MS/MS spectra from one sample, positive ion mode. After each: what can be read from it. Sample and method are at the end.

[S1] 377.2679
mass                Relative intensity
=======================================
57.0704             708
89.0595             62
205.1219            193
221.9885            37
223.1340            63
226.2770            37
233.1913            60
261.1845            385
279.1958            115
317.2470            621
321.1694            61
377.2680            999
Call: Ion formula probably C23H37O4+. A better scan would help confirm this. tR 427 s.
Assigned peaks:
  m/z 57.0704 C4H9+
  m/z 205.1219 C13H17O2+
  m/z 261.1845 C17H25O2+
  m/z 279.1958 C17H27O3+ (C6H10O lost)
  m/z 317.2470 C21H33O2+ (C2H4O2 lost)
  m/z 377.2680 precursor

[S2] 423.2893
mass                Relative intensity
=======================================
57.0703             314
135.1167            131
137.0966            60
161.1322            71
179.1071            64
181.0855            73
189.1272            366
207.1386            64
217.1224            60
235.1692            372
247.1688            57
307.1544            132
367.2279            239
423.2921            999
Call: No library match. Tentative formulas, best first: C28H39O3+ 0.76. Assuming C28H39O3+: assigned ions: 247.1688 C16H23O2+, 235.1692 C15H23O2+, 217.1224 C14H17O2+, 207.1386 C13H19O2+, 189.1272 C13H17O+, 181.0855 C10H13O3+, 179.1071 C11H15O2+, 161.1322 C12H17+, 137.0966 C9H13O+, 135.1167 C10H15+, 57.0703 C4H9+. Neutral losses: C4H8 to 367.2279. tR 428 s.

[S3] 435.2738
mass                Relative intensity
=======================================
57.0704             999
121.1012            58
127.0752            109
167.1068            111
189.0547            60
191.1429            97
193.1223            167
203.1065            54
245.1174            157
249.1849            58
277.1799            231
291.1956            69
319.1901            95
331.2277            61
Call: Likely formula C25H38O6 ([M+H]+, ion C25H39O6+). Another ion of the same compound would help confirm this. tR 409 s.
Assigned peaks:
  m/z 57.0704 C4H9+
  m/z 121.1012 C9H13+
  m/z 127.0752 C7H11O2+
  m/z 167.1068 C10H15O2+
  m/z 189.0547 C11H9O3+
  m/z 191.1429 C13H19O+
  m/z 193.1223 C12H17O2+
  m/z 203.1065 C13H15O2+
  m/z 245.1174 C15H17O3+
  m/z 249.1849 C16H25O2+
  m/z 277.1799 C17H25O3+
  m/z 291.1956 C18H27O3+
  m/z 319.1901 C19H27O4+
  m/z 331.2277 C21H31O3+

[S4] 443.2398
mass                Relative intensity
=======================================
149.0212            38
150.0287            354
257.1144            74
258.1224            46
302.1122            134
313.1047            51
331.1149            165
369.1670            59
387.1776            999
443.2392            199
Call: Likely formula C24H36O6 ([M+Na]+, ion C24H36NaO6+). tR 427 s.
Assigned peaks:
  m/z 257.1144 C14H18NaO3+
  m/z 302.1122 C15H19NaO5+•
  m/z 313.1047 C16H18NaO5+
  m/z 331.1149 C16H20NaO6+
  m/z 369.1670 C20H26NaO5+ (C4H10O lost)
  m/z 387.1776 C20H28NaO6+ (C4H8 lost)
  m/z 443.2392 precursor

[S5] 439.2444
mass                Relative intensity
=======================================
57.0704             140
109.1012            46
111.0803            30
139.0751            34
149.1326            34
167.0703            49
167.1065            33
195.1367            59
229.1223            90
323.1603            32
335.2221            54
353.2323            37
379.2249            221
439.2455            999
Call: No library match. Formula: undetermined. Low-mass fragments fit 167.0703 C9H11O3+, 149.1326 C11H17+, 111.0803 C7H11O+, 109.1012 C8H13+, 57.0704 C4H9+. tR 418 s.

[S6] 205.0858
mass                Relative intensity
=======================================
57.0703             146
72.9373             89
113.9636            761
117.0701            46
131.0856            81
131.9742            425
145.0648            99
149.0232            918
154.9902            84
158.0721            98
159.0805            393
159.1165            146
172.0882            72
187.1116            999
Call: Ion formula probably C12H13O3+. Some main peaks are unassigned, so the spectrum may be mixed. tR 410 s.

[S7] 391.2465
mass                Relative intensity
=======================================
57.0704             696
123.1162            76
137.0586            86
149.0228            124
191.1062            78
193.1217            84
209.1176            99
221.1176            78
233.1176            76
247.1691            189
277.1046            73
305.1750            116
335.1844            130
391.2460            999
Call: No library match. Formula: undetermined. Neutral losses: C4H8 to 335.1844. Low-mass fragments fit 149.0228 C8H5O3+, 57.0704 C4H9+. Often a marker: 149.0228 (phthalate); isomers are possible. tR 390 s.

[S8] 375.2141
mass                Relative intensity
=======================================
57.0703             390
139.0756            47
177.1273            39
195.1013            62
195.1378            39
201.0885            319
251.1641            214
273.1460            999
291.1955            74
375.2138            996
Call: Likely formula C20H32O5 ([M+Na]+, ion C20H32NaO5+). tR 402 s.
Assigned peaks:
  m/z 57.0703 C4H9+
  m/z 139.0756 C8H11O2+
  m/z 195.1013 C11H15O3+
  m/z 201.0885 C11H14NaO2+
  m/z 251.1641 C15H23O3+
  m/z 273.1460 C15H22NaO3+
  m/z 291.1955 C18H27O3+ (C2H5NaO2 lost)
  m/z 375.2138 precursor

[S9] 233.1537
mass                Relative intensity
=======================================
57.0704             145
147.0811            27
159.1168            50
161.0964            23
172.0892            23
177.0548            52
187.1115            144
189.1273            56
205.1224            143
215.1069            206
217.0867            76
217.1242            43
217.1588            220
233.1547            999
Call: Likely formula C15H20O2 ([M+H]+, ion C15H21O2+). tR 398 s.
Assigned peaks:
  m/z 57.0704 C4H9+
  m/z 147.0811 C10H11O+ (C5H10O lost)
  m/z 159.1168 C12H15+ (C3H6O2 lost)
  m/z 161.0964 C11H13O+ (C4H8O lost)
  m/z 172.0892 C12H12O+•
  m/z 187.1115 C13H15O+ (C2H6O lost)
  m/z 189.1273 C13H17O+ (C2H4O lost)
  m/z 205.1224 C13H17O2+ (C2H4 lost)
  m/z 233.1547 precursor

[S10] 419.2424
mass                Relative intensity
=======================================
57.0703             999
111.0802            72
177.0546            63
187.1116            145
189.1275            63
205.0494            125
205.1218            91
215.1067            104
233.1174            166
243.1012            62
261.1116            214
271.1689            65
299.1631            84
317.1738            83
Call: Likely formula C24H34O6 ([M+H]+, ion C24H35O6+). tR 401 s.
Assigned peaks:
  m/z 57.0703 C4H9+
  m/z 111.0802 C7H11O+
  m/z 177.0546 C10H9O3+
  m/z 187.1116 C13H15O+
  m/z 189.1275 C13H17O+
  m/z 205.0494 C11H9O4+
  m/z 205.1218 C13H17O2+
  m/z 215.1067 C14H15O2+
  m/z 233.1174 C14H17O3+
  m/z 243.1012 C15H15O3+
  m/z 261.1116 C15H17O4+
  m/z 271.1689 C18H23O2+
  m/z 317.1738 C19H25O4+

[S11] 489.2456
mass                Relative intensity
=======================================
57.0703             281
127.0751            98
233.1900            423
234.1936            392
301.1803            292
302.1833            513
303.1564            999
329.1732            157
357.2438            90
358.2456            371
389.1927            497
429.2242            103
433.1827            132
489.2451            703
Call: Likely formula C25H38O8 ([M+Na]+, ion C25H38NaO8+). tR 424 s.
Assigned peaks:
  m/z 57.0703 C4H9+
  m/z 127.0751 C7H11O2+
  m/z 233.1900 C16H25O+
  m/z 301.1803 C19H25O3+
  m/z 303.1564 C16H24NaO4+
  m/z 329.1732 C18H26NaO4+
  m/z 389.1927 C20H30NaO6+
  m/z 429.2242 C23H34NaO6+ (C2H4O2 lost)
  m/z 433.1827 C21H30NaO8+ (C4H8 lost)
  m/z 489.2451 precursor

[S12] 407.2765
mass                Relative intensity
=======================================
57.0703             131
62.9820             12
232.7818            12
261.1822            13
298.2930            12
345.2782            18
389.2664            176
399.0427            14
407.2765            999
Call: Ion formula probably C22H40NaO5+. Another ion of the same compound would help confirm this. tR 406 s.
Assigned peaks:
  m/z 57.0703 C4H9+
  m/z 261.1822 C15H26NaO2+
  m/z 389.2664 C22H38NaO4+ (H2O lost)
  m/z 407.2765 precursor

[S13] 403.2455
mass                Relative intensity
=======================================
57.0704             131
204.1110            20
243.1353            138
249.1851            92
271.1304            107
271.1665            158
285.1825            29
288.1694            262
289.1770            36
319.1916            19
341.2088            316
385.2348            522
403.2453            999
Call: Ion formula probably C22H36NaO5+. Another ion of the same compound would help confirm this. tR 395 s.
Assigned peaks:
  m/z 57.0704 C4H9+
  m/z 243.1353 C14H20NaO2+
  m/z 249.1851 C16H25O2+
  m/z 271.1304 C15H20NaO3+
  m/z 271.1665 C16H24NaO2+
  m/z 285.1825 C17H26NaO2+
  m/z 288.1694 C16H25NaO3+•
  m/z 289.1770 C16H26NaO3+
  m/z 341.2088 C20H30NaO3+ (C2H6O2 lost)
  m/z 385.2348 C22H34NaO4+ (H2O lost)
  m/z 403.2453 precursor

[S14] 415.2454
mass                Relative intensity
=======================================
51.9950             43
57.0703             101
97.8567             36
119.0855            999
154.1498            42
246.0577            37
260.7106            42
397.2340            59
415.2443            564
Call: Likely formula C23H36O5 ([M+Na]+, ion C23H36NaO5+). Another ion of the same compound would help confirm this. tR 397 s.
Assigned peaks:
  m/z 57.0703 C4H9+
  m/z 119.0855 C9H11+
  m/z 397.2340 C23H34NaO4+ (H2O lost)
  m/z 415.2443 precursor

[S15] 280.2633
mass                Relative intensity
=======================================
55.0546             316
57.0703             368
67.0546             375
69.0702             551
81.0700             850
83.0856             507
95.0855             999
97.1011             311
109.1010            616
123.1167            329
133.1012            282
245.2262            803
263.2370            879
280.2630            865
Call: Tentatively the lipid FA 18:2 amide (C18H33NO, [M+H]+). tR 403 s.
Assigned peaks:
  m/z 55.0546 C4H7+
  m/z 57.0703 C4H9+
  m/z 67.0546 C5H7+
  m/z 69.0702 C5H9+
  m/z 81.0700 C6H9+
  m/z 83.0856 C6H11+
  m/z 95.0855 C7H11+
  m/z 97.1011 C7H13+
  m/z 109.1010 C8H13+
  m/z 123.1167 C9H15+
  m/z 133.1012 C10H13+
  m/z 245.2262 C18H29+ (H2O + NH3 lost)
  m/z 263.2370 C18H31O+ (NH3 lost)
  m/z 280.2630 precursor

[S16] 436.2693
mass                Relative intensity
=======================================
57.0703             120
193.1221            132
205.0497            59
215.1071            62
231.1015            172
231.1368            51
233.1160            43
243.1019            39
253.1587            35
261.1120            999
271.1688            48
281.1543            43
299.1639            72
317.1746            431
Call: Ion formula probably C24H38NO6+. tR 395 s.
Assigned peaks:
  m/z 57.0703 C4H9+
  m/z 193.1221 C12H17O2+
  m/z 205.0497 C11H9O4+
  m/z 215.1071 C14H15O2+
  m/z 231.1015 C14H15O3+
  m/z 261.1120 C15H17O4+
  m/z 271.1688 C18H23O2+
  m/z 317.1746 C19H25O4+

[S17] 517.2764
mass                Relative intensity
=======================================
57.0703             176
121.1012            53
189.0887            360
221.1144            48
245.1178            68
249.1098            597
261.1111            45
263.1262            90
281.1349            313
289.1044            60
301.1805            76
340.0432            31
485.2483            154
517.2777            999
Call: Ion formula probably C27H42NaO8+. Another ion of the same compound would help confirm this. tR 422 s.
Assigned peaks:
  m/z 57.0703 C4H9+
  m/z 121.1012 C9H13+
  m/z 189.0887 C10H14NaO2+
  m/z 221.1144 C11H18NaO3+
  m/z 245.1178 C15H17O3+
  m/z 249.1098 C12H18NaO4+
  m/z 261.1111 C15H17O4+
  m/z 263.1262 C13H20NaO4+
  m/z 281.1349 C13H22NaO5+
  m/z 289.1044 C14H18NaO5+
  m/z 301.1805 C19H25O3+
  m/z 517.2777 precursor

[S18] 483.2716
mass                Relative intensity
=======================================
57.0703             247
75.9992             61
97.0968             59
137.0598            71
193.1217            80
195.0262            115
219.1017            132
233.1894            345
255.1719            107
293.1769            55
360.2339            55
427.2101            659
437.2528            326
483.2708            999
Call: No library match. Formula: undetermined. Neutral losses: C4H8 to 427.2101. Low-mass fragments fit 137.0598 C8H9O2+, 57.0703 C4H9+. tR 396 s.

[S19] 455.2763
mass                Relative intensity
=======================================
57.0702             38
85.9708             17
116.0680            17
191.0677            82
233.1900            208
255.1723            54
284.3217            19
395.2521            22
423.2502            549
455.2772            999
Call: Ion formula probably C26H40NaO5+. Another ion of the same compound would help confirm this. tR 417 s.
Assigned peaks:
  m/z 57.0702 C4H9+
  m/z 191.0677 C9H12NaO3+
  m/z 233.1900 C16H25O+
  m/z 255.1723 C16H24NaO+
  m/z 423.2502 C25H36NaO4+ (CH4O lost)
  m/z 455.2772 precursor

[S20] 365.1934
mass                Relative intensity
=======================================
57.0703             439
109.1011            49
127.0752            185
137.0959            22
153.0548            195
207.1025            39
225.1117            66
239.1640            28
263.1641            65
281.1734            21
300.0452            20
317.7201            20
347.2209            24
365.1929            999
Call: Ion formula probably C18H30NaO6+. A better scan would help confirm this. tR 403 s.
Assigned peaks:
  m/z 57.0703 C4H9+
  m/z 109.1011 C8H13+
  m/z 127.0752 C7H11O2+
  m/z 137.0959 C9H13O+
  m/z 153.0548 C8H9O3+
  m/z 207.1025 C12H15O3+
  m/z 225.1117 C12H17O4+
  m/z 239.1640 C14H23O3+
  m/z 263.1641 C16H23O3+
  m/z 365.1929 precursor
Candidates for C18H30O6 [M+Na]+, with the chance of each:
  0.17 7,8,15,16,23,24-hexaoxatrispiro[5.2.59.2.517.26]tetracosane, C1CCC2(CC1)OOC1(CCCCC1)OOC1(CCCCC1)OO2
  0.03 dibutyl 1,4-dioxaspiro[4.5]decane-2,3-dicarboxylate, CCCCOC(=O)C1OC2(CCCCC2)OC1C(=O)OCCCC
  0.80 not listed

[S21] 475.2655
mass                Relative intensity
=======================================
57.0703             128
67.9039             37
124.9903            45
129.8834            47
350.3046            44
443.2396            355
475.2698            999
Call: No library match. Tentative formulas, best first: C23H43N2O4S2+ 0.10. Neutral losses: CH4O to 443.2396. Low-mass fragments fit 57.0703 C4H9+. tR 411 s.

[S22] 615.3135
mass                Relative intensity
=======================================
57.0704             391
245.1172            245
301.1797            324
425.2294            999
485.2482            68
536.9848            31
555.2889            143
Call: Likely formula C32H48O10 ([M+Na]+, ion C32H48NaO10+). tR 411 s.
Assigned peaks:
  m/z 57.0704 C4H9+
  m/z 245.1172 C15H17O3+
  m/z 301.1797 C19H25O3+
  m/z 425.2294 C24H34NaO5+

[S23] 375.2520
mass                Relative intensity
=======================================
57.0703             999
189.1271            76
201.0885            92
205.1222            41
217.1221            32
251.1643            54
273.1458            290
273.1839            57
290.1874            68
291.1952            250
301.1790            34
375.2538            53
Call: Likely formula C23H34O4 ([M+H]+, ion C23H35O4+). tR 404 s.
Assigned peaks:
  m/z 57.0703 C4H9+
  m/z 189.1271 C13H17O+
  m/z 205.1222 C13H17O2+
  m/z 251.1643 C15H23O3+
  m/z 273.1839 C18H25O2+
  m/z 291.1952 C18H27O3+ (C5H8O lost)
  m/z 375.2538 precursor

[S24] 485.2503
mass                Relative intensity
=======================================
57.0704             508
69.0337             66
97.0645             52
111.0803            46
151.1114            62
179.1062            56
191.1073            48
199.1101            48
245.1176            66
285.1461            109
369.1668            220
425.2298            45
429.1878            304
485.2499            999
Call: Ion formula probably C26H38NaO7+. tR 416 s.
Assigned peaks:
  m/z 57.0704 C4H9+
  m/z 69.0337 C4H5O+
  m/z 97.0645 C6H9O+
  m/z 111.0803 C7H11O+
  m/z 151.1114 C10H15O+
  m/z 179.1062 C11H15O2+
  m/z 191.1073 C12H15O2+
  m/z 199.1101 C12H16NaO+
  m/z 245.1176 C15H17O3+
  m/z 285.1461 C16H22NaO3+
  m/z 369.1668 C20H26NaO5+
  m/z 425.2298 C24H34NaO5+ (C2H4O2 lost)
  m/z 429.1878 C22H30NaO7+ (C4H8 lost)
  m/z 485.2499 precursor

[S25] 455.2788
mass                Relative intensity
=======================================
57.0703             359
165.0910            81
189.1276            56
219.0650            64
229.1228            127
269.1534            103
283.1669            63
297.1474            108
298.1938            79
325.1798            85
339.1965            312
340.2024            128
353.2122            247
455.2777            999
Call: Ion formula probably C28H39O5+. tR 394 s.

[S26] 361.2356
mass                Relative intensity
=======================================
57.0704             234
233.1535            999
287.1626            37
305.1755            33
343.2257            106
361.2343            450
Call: Ion formula probably C20H34NaO4+. A better scan would help confirm this. tR 392 s.
Assigned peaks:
  m/z 57.0704 C4H9+
  m/z 233.1535 C15H21O2+
  m/z 361.2343 precursor

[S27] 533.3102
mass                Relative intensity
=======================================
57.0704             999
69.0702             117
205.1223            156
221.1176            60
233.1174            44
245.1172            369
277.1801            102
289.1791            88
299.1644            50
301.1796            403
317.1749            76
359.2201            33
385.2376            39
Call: Likely formula C30H44O8 ([M+H]+, ion C30H45O8+). tR 410 s.
Assigned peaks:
  m/z 57.0704 C4H9+
  m/z 69.0702 C5H9+
  m/z 205.1223 C13H17O2+
  m/z 221.1176 C13H17O3+
  m/z 233.1174 C14H17O3+
  m/z 245.1172 C15H17O3+
  m/z 277.1801 C17H25O3+
  m/z 289.1791 C18H25O3+
  m/z 299.1644 C19H23O3+
  m/z 301.1796 C19H25O3+
  m/z 317.1749 C19H25O4+

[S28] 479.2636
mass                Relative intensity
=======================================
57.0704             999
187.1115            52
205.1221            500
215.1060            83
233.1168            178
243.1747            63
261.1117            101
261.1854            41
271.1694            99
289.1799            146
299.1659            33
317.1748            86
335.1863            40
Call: Likely formula C26H38O8 ([M+H]+, ion C26H39O8+). Another ion of the same compound would help confirm this. tR 400 s.
Assigned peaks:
  m/z 57.0704 C4H9+
  m/z 187.1115 C13H15O+
  m/z 205.1221 C13H17O2+
  m/z 215.1060 C14H15O2+
  m/z 233.1168 C14H17O3+
  m/z 243.1747 C17H23O+
  m/z 261.1117 C15H17O4+
  m/z 261.1854 C17H25O2+
  m/z 271.1694 C18H23O2+
  m/z 289.1799 C18H25O3+
  m/z 317.1748 C19H25O4+

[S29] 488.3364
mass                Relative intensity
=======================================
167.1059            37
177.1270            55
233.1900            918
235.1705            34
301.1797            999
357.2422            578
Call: Likely formula C29H42O5 ([M+NH4]+, ion C29H46NO5+). tR 426 s.
Assigned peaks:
  m/z 177.1270 C12H17O+
  m/z 233.1900 C16H25O+
  m/z 301.1797 C19H25O3+
  m/z 357.2422 C23H33O3+

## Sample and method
Source given for the study: environmental samples
MS platform: Q Exactive
Sample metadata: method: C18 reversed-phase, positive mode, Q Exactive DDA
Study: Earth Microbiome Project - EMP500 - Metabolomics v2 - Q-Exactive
